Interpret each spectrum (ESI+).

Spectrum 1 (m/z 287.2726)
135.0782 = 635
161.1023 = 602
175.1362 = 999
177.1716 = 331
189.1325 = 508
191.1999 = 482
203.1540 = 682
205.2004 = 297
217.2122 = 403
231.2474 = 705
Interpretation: Composition C21H35+; not identified further. A better scan would help confirm this. Much of the strong signal is not assigned to this ion. tR 29.1 min.

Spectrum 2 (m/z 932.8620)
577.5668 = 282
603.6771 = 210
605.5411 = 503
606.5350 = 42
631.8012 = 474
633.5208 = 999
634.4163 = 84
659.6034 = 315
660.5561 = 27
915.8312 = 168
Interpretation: Composition C59H114NO6+; not identified further. tR 29.2 min.

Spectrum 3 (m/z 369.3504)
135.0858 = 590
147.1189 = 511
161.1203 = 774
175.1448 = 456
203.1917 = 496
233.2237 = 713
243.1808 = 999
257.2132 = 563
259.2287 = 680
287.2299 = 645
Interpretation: Ion formula probably C27H45+. A better scan would help confirm this. Much of the strong signal is not assigned to this ion. tR 29.2 min.

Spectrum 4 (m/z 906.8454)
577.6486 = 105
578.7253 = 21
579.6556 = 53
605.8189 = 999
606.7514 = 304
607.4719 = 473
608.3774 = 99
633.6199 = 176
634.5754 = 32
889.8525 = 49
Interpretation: Ion formula probably C57H112NO6+. tR 29.2 min.

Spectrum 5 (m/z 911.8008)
605.5508 = 210 "C39H73O4+"
606.5541 = 79
607.5654 = 123
608.5697 = 43
627.5320 = 210 "C39H72NaO4+"
628.5359 = 79
629.5475 = 108
630.5518 = 36
633.5817 = 27 "C41H77O4+"
911.8044 = 999 "C57H108NaO6+ (precursor)"
Interpretation: C57H108NaO6+; most likely C57H108O6 as [M+Na]+. No structure assigned. Likely class: Glycerolipids. tR 29.2 min.

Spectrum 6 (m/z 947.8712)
95.0849 = 281 "C7H11+"
109.1008 = 366 "C8H13+"
575.5028 = 229 "C37H67O4+"
576.5107 = 233 "C37H68O4+•"
578.5203 = 359
604.5397 = 235
647.5953 = 645
648.5991 = 999
650.6171 = 417
674.6154 = 635
Interpretation: Ion formula probably C59H115N2O6+. A better scan would help confirm this. tR 29.3 min.

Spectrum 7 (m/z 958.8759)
575.5248 = 129 "C34H71O6+"
601.5649 = 839
603.5605 = 254
657.6951 = 192
659.6592 = 999
661.6178 = 801
685.6346 = 185 "C42H85O6+"
687.6678 = 61
923.9233 = 81
941.8963 = 570
Interpretation: Ion formula probably C61H116NO6+. tR 29.3 min.

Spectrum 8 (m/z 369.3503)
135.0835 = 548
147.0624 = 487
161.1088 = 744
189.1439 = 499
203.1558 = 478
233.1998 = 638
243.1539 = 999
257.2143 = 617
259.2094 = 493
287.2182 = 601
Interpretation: Ion formula probably C27H45+. A better scan would help confirm this. Much of the strong signal is not assigned to this ion. tR 29.4 min.

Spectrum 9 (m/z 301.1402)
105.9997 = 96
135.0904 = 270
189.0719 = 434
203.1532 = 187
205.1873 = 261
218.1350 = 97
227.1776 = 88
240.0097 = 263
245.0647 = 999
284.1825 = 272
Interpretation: Ion formula probably C16H22NaO4+. A better scan would help confirm this. Much of the strong signal is not assigned to this ion. tR 29.4 min.

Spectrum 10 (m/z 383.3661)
109.1010 = 57 "C8H13+"
135.1169 = 106 "C10H15+"
147.1168 = 123 "C11H15+"
149.1324 = 65 "C11H17+"
161.1324 = 145 "C12H17+"
175.1480 = 69 "C13H19+"
203.1795 = 54 "C15H23+"
243.2107 = 60 "C18H27+"
257.2263 = 55 "C19H29+"
383.3667 = 999 "C28H47+ (precursor)"
Interpretation: Composition C28H47+; not identified further. tR 29.4 min.
Candidates, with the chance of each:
Campesterol, CC(C)C(C)CCC(C)C1CCC2C3CC=C4CC(O)CCC4(C)C3CCC12C as [M+H-H2O]+ 30%
6alpha-hydroxycampestanol, CC(C)C(C)CCC(C)C1CCC2C3CC(O)C4CC(O)CCC4(C)C3CCC12C as [M+H-2H2O]+ 4%
other 66%

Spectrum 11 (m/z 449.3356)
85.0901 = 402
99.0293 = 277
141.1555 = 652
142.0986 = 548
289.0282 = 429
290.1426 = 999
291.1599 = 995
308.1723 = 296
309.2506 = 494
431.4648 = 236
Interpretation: Ion formula probably C26H45N2O4+. A better scan would help confirm this. tR 29.4 min.

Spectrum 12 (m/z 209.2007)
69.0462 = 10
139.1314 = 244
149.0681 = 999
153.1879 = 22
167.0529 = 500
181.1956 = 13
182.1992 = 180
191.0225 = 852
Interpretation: Composition C13H25N2+; not identified further. A better scan would help confirm this. Much of the strong signal is not assigned to this ion. tR 29.5 min.

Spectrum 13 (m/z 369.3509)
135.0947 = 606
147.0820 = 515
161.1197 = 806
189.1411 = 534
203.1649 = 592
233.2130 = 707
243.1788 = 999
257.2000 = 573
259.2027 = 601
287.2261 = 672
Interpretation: Composition C27H45+; not identified further. A better scan would help confirm this. Much of the strong signal is not assigned to this ion. tR 29.5 min.

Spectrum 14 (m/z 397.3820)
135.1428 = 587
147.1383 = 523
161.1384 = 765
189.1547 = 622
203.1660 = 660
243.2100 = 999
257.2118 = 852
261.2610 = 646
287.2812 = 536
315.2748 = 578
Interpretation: Ion formula probably C29H49+. Much of the strong signal is not assigned to this ion. tR 29.7 min.

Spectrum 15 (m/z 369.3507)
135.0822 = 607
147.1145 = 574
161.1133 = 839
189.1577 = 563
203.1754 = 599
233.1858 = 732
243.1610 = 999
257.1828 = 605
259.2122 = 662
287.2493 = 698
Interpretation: Composition C27H45+; not identified further. A better scan would help confirm this. Much of the strong signal is not assigned to this ion. tR 29.7 min.

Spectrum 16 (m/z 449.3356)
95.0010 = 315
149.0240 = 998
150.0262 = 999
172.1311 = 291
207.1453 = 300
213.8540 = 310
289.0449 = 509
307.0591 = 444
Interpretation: Ion formula probably C26H45N2O4+. A better scan would help confirm this. tR 29.7 min.

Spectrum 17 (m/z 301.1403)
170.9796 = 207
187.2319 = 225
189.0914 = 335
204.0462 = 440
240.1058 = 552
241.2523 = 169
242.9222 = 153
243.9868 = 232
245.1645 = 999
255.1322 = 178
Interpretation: Ion formula probably C16H22NaO4+. A better scan would help confirm this. tR 29.7 min.

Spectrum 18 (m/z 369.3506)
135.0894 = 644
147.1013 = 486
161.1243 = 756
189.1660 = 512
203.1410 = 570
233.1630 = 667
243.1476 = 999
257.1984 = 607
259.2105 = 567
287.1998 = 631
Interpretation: Ion formula probably C27H45+. A better scan would help confirm this. Much of the strong signal is not assigned to this ion. tR 29.9 min.

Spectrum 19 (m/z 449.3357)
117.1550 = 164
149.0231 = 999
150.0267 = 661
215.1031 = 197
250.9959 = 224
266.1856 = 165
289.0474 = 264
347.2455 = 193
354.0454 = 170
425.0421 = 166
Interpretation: Ion formula probably C26H45N2O4+. A better scan would help confirm this. tR 30.0 min.

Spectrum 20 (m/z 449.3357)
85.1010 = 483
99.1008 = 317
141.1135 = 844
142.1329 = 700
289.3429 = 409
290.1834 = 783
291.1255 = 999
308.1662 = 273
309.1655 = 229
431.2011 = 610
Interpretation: Ion formula probably C26H45N2O4+. A better scan would help confirm this. Much of the strong signal is not assigned to this ion. tR 30.0 min.

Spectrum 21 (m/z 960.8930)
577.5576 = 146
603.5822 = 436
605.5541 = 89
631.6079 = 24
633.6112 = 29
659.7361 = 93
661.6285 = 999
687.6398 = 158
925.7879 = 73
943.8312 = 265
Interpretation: Ion formula probably C61H118NO6+. tR 30.0 min.

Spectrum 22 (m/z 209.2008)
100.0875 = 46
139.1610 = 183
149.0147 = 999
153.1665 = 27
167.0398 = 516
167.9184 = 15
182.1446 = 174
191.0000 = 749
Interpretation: Composition C13H25N2+; not identified further. A better scan would help confirm this. Much of the strong signal is not assigned to this ion. tR 30.0 min.

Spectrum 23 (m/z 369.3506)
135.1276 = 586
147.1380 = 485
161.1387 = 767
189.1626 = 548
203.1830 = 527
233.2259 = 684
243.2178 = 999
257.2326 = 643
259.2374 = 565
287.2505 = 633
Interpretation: Ion formula probably C27H45+. A better scan would help confirm this. Much of the strong signal is not assigned to this ion. tR 30.1 min.

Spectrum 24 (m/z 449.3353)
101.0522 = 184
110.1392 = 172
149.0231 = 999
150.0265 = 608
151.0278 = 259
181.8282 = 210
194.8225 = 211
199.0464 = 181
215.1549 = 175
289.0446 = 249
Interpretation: Ion formula probably C26H45N2O4+. A better scan would help confirm this. tR 30.1 min.

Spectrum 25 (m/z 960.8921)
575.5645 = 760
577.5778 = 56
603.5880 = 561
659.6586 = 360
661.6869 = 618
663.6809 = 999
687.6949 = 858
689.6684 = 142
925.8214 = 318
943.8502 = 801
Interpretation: Ion formula probably C61H118NO6+. tR 30.2 min.

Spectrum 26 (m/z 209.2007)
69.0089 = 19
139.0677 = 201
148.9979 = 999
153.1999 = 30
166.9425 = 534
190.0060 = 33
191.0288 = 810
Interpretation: Composition C13H25N2+; not identified further. A better scan would help confirm this. Much of the strong signal is not assigned to this ion. tR 30.2 min.

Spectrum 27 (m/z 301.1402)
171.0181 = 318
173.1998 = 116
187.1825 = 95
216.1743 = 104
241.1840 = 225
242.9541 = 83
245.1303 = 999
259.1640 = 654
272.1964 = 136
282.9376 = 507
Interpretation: Ion formula probably C16H22NaO4+. A better scan would help confirm this. tR 30.2 min.

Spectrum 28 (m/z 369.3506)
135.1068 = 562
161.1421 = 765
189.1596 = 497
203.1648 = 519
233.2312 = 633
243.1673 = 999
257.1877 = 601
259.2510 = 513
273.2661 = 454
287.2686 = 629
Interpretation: Composition C27H45+; not identified further. A better scan would help confirm this. Much of the strong signal is not assigned to this ion. tR 30.3 min.

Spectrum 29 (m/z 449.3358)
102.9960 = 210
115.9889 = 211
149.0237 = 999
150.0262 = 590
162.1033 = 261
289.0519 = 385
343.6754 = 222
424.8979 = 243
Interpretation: Ion formula probably C26H45N2O4+. tR 30.3 min.

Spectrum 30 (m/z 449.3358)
141.0425 = 999 "C6H7NO3+•"
143.1675 = 169
289.1123 = 216
290.1428 = 787
291.1707 = 827 "C16H23N2O3+"
308.1814 = 307
309.2056 = 473 "C18H29O4+"
391.1709 = 155
431.3751 = 255
432.3076 = 115
Interpretation: Ion formula probably C26H45N2O4+. tR 30.3 min.

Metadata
Organism or sample type: Homo sapiens
This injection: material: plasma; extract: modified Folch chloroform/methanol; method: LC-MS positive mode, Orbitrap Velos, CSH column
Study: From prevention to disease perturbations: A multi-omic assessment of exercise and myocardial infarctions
